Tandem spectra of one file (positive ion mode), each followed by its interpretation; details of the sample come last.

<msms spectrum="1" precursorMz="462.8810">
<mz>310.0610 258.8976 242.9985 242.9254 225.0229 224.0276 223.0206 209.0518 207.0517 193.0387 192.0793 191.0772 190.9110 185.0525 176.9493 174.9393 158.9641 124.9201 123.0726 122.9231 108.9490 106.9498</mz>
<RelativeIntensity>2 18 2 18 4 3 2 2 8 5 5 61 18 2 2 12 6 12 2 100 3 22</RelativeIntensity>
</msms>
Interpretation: Likely inorganic or metal-containing ion. Confidence 0.80. Observed at 75 s.

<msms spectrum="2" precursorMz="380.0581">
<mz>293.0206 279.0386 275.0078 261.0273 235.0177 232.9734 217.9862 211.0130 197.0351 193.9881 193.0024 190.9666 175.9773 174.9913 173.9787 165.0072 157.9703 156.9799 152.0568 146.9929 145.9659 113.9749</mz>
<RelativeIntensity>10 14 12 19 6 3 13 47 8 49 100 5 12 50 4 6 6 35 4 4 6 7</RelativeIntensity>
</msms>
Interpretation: Reads as iron adduct ion (FeC16H20O7+). Confidence 0.67. Observed at 239 s.

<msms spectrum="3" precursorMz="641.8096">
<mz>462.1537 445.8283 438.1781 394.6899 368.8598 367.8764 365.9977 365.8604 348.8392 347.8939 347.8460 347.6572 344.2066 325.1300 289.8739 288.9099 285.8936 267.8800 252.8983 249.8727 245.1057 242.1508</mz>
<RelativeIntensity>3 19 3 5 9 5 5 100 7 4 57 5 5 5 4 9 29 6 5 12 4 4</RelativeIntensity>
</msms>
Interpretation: Likely inorganic or metal-containing ion. Confidence 0.80. Observed at 296 s.

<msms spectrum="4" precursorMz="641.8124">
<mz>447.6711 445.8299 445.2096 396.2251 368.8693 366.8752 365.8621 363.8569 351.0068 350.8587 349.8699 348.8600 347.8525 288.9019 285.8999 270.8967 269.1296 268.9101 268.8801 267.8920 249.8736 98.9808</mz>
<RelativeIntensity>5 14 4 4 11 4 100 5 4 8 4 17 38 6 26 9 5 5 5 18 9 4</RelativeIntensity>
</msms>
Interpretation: Likely inorganic or metal-containing ion. Confidence 0.80. Observed at 307 s.

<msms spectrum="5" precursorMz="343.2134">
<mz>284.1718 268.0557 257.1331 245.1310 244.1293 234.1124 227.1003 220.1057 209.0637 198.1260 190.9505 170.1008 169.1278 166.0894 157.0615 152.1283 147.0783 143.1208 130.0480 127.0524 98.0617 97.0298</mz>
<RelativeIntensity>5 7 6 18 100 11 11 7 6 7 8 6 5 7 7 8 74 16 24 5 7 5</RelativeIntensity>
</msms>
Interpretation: Tentative formulas, best first: C19H27N4O2+ 0.10. Low-mass fragments fit 98.0617 C5H8NO+. Observed at 323 s.

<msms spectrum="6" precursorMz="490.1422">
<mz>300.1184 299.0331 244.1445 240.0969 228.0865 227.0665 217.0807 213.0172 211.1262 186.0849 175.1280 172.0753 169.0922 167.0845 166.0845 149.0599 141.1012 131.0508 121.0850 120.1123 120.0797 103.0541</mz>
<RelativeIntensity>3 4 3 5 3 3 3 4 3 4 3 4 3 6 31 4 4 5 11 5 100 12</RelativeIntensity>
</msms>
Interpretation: Tentative formulas, best first: C17H24N5O12+ 0.10. Low-mass fragments fit 120.1123 C4H14N3O+. Observed at 425 s.

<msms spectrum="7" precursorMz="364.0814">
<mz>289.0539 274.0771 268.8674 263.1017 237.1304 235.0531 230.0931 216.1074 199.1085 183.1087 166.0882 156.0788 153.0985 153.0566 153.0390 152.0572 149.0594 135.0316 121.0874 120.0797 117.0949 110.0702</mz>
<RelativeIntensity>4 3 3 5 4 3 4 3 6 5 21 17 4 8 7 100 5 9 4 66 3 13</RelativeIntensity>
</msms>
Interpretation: Tentative formulas, best first: C12H18N3O8S+ 0.18. Observed at 425 s.

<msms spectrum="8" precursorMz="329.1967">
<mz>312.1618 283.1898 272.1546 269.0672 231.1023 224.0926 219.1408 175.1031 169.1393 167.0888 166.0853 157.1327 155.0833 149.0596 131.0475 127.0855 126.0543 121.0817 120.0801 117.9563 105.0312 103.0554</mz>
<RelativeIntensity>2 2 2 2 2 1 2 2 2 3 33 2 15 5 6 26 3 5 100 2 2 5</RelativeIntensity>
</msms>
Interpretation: Tentative formulas, best first: C18H25N4O2+ 0.33. Observed at 433 s.

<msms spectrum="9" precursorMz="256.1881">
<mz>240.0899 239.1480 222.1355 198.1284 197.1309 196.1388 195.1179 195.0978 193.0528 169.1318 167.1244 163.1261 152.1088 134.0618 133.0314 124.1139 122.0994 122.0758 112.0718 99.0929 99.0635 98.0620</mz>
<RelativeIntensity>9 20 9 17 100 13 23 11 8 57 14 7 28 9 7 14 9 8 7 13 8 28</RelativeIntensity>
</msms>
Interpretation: Low-mass fragments fit 124.1139 C8H14N+, 99.0929 C5H11N2+. Observed at 438 s.

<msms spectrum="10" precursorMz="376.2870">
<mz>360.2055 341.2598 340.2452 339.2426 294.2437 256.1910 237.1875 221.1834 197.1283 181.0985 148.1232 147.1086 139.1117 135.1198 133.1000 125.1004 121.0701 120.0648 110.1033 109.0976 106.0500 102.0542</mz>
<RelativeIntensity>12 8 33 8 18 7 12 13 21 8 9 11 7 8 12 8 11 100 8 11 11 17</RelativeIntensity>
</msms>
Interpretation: Tentative composition C23H38NO3+. A better scan would help confirm this. Confidence 0.84. Observed at 612 s.
Fragment ions: 102.0542 = C4H8NO2+ | 106.0500 = C3H8NO3+ | 120.0648 = C4H10NO3+ | 133.1000 = C10H13+ | 139.1117 = C9H15O+ | 237.1875 = C15H25O2+ | 256.1910 = C14H26NO3+ | 294.2437 = C18H32NO2+ (loss of C5H6O)

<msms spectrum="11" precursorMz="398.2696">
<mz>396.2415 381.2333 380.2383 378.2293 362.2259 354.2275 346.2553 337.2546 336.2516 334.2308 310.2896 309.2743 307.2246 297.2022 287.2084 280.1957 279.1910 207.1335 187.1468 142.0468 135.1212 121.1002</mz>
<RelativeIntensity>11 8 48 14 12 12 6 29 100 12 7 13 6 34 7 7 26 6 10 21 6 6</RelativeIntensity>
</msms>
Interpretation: Tentative composition C23H37NNaO3+. This ion alone may not settle the call. Observed at 617 s.

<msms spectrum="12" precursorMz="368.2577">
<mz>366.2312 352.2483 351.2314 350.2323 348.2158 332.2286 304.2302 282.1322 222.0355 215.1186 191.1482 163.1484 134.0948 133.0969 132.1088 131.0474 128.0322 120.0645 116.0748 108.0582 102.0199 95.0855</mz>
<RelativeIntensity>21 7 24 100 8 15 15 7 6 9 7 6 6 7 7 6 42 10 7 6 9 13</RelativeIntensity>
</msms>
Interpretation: Neutral losses: NH3 to 351.2314. Low-mass fragments fit 120.0645 C4H10NO3+, 102.0199 C3H4NO3+. Observed at 679 s.

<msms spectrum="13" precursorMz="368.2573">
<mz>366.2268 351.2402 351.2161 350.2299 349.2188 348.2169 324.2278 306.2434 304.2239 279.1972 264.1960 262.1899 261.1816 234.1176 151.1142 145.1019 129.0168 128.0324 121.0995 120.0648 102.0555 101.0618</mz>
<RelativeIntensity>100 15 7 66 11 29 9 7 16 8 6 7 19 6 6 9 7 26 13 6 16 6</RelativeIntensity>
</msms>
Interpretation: Low-mass fragments fit 120.0648 C4H10NO3+, 102.0555 C4H8NO2+. Observed at 680 s.

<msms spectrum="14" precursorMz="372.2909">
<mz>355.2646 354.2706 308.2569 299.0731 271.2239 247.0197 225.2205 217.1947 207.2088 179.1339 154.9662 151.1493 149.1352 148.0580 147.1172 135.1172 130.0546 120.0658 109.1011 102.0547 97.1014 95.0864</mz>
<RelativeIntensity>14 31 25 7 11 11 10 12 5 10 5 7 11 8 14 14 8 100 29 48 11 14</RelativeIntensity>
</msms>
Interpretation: Neutral losses: NH3 to 355.2646. Low-mass fragments fit 151.1493 C11H19+, 102.0547 C4H8NO2+, 97.1014 C7H13+, 95.0864 C7H11+. Observed at 712 s.

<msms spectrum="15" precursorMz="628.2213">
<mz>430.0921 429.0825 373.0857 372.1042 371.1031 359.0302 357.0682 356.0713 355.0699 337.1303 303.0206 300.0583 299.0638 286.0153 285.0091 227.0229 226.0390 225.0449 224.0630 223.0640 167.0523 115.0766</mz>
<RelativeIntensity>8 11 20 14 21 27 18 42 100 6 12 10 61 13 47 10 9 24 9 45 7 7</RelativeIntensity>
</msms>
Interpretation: Likely siloxane background ion. Confidence 0.95. Observed at 742 s.

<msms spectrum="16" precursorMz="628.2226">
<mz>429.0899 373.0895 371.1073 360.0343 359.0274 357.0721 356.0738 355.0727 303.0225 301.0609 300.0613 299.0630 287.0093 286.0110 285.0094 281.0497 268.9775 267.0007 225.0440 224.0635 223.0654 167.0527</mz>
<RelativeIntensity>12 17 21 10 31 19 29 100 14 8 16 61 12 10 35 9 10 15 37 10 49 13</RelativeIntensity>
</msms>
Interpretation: Likely siloxane background ion. Confidence 0.95. Observed at 745 s.

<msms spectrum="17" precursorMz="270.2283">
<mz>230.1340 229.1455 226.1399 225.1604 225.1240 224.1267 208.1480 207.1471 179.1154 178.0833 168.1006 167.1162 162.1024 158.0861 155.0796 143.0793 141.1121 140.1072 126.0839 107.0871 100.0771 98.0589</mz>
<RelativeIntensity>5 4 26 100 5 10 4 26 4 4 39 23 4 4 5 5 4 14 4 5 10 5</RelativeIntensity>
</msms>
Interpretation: Not annotated. Observed at 752 s.

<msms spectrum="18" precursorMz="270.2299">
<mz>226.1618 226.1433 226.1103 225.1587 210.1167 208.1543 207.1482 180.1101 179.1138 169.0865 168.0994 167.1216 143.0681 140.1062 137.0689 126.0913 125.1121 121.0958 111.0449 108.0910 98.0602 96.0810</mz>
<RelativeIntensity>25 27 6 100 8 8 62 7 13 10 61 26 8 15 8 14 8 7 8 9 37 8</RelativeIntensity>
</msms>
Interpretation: Not annotated. Observed at 762 s.

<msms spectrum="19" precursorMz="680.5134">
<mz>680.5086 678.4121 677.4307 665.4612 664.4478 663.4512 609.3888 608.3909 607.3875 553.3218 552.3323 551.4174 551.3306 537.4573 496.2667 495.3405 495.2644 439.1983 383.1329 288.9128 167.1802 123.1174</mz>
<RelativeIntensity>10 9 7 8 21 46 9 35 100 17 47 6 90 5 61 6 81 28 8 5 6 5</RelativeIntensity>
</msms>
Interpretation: Low-mass fragments fit 167.1802 C12H23+, 123.1174 C9H15+. Observed at 768 s.

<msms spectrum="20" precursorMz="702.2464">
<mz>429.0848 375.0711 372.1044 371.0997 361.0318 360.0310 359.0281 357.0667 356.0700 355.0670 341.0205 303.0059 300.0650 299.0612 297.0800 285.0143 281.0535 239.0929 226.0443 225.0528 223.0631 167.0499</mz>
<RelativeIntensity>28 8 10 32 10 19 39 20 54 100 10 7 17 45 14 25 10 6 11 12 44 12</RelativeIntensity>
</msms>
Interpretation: Likely siloxane background ion. Confidence 0.95. Observed at 772 s.

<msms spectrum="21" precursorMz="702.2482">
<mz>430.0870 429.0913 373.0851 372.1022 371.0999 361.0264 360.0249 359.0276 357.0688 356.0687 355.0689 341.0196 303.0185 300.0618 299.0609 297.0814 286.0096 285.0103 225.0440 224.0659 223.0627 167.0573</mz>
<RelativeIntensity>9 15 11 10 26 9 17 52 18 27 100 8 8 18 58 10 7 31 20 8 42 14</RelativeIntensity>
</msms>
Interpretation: Likely siloxane background ion. Confidence 0.95. Observed at 773 s.

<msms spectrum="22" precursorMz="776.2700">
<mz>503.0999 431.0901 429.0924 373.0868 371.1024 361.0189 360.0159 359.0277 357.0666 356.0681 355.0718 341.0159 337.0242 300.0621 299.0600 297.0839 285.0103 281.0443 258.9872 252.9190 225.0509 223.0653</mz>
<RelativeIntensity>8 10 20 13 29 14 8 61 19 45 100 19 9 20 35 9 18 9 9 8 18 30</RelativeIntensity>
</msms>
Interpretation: Likely siloxane background ion. Confidence 0.95. Observed at 803 s.

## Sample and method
Study organism: Colostethus panamansis
Acquired on: maXis
Sample: extract: ethyl acetate; medium: R2A broth; setting: ventral skin
Study: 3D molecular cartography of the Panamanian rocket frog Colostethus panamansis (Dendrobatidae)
